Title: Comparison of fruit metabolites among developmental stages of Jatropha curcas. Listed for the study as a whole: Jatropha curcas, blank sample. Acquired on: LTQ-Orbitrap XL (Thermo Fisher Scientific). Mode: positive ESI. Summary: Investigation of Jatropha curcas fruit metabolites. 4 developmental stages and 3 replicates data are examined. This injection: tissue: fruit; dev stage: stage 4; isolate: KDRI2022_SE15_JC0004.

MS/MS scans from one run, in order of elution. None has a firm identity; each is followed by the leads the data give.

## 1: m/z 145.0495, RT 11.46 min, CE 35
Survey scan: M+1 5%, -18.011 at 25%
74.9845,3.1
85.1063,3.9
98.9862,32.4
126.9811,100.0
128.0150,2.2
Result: Best ion formula, uncertain: C6H9O4+. Much of the strong signal is not assigned to this ion.

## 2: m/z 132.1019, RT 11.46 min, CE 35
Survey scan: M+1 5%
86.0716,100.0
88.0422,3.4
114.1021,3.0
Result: Best ion formula, uncertain: C6H14NO2+.

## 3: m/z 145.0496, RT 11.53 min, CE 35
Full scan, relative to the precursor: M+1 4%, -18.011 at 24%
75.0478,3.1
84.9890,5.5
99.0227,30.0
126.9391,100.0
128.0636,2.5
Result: Best ion formula, uncertain: C6H9O4+. A better scan would help confirm this. Much of the strong signal is not assigned to this ion.
